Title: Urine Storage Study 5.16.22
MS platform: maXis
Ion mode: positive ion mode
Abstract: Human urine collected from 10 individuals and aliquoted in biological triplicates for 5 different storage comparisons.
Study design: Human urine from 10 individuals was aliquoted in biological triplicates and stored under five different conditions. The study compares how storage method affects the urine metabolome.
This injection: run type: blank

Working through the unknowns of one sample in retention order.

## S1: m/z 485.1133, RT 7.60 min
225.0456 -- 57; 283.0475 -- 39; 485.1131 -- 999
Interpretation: Composition C23H21F3N2NaO3S+; not identified further. Another ion of the same compound would help confirm this.

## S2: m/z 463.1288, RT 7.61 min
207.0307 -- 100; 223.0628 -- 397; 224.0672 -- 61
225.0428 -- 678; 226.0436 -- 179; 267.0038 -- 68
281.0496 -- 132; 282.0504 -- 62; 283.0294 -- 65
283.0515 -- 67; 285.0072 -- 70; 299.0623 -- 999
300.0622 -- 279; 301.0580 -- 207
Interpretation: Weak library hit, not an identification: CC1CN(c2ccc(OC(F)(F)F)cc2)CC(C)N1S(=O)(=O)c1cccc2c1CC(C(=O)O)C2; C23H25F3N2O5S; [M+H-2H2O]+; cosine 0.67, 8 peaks. Formula: undetermined.

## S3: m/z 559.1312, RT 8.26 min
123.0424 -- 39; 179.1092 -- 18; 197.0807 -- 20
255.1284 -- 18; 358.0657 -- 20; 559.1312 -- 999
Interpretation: Likely siloxane background ion. This scan alone may not settle the call.

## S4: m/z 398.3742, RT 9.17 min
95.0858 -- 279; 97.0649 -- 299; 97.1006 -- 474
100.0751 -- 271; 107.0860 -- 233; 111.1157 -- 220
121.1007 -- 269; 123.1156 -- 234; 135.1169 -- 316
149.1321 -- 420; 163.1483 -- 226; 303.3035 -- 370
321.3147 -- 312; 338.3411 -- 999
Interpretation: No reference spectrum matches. Ranked ion formulas (unconfirmed): C23H48N3O2+ 0.28. Fragments with one fitting formula: 163.1483 C12H19+, 149.1321 C11H17+, 135.1169 C10H15+, 121.1007 C9H13+, 111.1157 C8H15+, 107.0860 C8H11+, 97.1006 C7H13+, 95.0858 C7H11+.

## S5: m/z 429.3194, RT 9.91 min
183.0626 -- 64; 197.0786 -- 108; 209.0791 -- 63
223.0974 -- 52 C12H15O4+; 255.1201 -- 59; 427.3069 -- 65
429.3194 -- 999 C24H45O6+ (precursor)
Interpretation: Tentative composition C24H45O6+.

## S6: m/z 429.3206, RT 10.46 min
123.0434 -- 66; 123.0786 -- 43 C8H11O+; 179.1046 -- 61 C11H15O2+
193.0782 -- 43; 209.0798 -- 68; 429.3181 -- 999 C24H45O6+ (precursor)
Interpretation: Tentative composition C24H45O6+. This scan alone may not settle the call.

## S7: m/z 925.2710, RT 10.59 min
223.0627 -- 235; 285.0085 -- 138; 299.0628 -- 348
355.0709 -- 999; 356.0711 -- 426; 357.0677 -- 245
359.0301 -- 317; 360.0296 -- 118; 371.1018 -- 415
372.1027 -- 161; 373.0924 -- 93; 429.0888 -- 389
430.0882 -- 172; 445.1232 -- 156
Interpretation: Likely siloxane background ion.

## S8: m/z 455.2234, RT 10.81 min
114.0673 -- 366; 123.0395 -- 999; 137.0577 -- 525
179.1050 -- 396; 193.0852 -- 590; 209.0797 -- 388
267.1212 -- 383; 323.1434 -- 413; 395.1884 -- 327 C22H27N4OS+ loss of CH4N2O
453.2122 -- 357
Interpretation: Tentative composition C23H31N6O2S+. This scan alone may not settle the call.

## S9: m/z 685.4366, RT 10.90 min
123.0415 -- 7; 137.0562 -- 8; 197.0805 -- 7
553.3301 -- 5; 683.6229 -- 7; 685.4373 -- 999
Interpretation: Tentative composition C42H63NaO4P+. Another ion of the same compound would help confirm this.

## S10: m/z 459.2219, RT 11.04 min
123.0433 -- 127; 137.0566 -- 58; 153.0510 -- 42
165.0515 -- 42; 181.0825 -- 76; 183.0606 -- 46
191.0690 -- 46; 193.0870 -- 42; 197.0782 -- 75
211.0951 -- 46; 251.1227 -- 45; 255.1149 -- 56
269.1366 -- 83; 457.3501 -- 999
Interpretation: Likely magnesium adduct ion: MgC16H38N3O8Cl+. This scan alone may not settle the call.

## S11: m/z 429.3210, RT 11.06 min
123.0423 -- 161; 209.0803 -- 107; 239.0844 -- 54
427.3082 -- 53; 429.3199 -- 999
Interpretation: Tentative composition C24H45O6+. This scan alone may not settle the call.

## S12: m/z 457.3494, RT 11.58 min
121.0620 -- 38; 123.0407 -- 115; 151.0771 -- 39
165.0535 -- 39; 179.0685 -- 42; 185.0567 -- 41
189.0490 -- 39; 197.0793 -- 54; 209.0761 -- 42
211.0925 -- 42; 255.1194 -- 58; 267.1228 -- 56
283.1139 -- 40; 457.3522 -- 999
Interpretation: Tentative composition C26H49O6+. This scan alone may not settle the call.

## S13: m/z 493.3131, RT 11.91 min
123.0393 -- 118; 137.0568 -- 60 C6H10NaO2+; 181.0843 -- 52
193.0847 -- 47; 205.0818 -- 45 C10H14NaO3+; 209.0815 -- 86
267.1216 -- 76; 491.2292 -- 49; 491.3381 -- 67
493.3125 -- 999 C26H46NaO7+ (precursor)
Interpretation: Tentative composition C26H46NaO7+. This scan alone may not settle the call.

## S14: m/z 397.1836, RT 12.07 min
95.0843 -- 467; 122.0672 -- 562; 123.0428 -- 879
137.0563 -- 742 C6H10NaO2+; 158.9640 -- 497; 163.0762 -- 999 C10H11O2+
165.0894 -- 532; 181.0803 -- 568; 183.0611 -- 586 C7H12NaO4+
209.0822 -- 700; 323.1732 -- 455; 395.1923 -- 580
395.2412 -- 580; 397.1803 -- 670 C18H30NaO8+ (precursor)
Interpretation: C18H30NaO8+; most likely C18H30O8 as [M+Na]+. No structure assigned. This scan alone may not settle the call.

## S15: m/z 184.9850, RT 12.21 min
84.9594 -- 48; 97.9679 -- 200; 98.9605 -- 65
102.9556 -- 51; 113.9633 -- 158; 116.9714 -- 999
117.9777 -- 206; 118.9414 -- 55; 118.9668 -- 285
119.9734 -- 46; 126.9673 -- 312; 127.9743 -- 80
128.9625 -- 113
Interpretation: Likely inorganic or metal-containing ion.

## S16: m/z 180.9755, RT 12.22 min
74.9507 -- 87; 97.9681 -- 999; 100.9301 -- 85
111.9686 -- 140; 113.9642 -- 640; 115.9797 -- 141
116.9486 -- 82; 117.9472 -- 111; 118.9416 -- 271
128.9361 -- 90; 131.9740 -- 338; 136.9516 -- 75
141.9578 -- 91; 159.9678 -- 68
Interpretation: Likely inorganic or metal-containing ion.

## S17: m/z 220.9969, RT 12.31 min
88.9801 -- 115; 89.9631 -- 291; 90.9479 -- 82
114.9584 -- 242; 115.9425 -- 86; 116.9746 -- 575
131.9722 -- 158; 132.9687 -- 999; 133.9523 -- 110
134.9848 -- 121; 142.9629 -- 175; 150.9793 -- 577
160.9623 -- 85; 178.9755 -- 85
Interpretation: Likely inorganic or metal-containing ion.
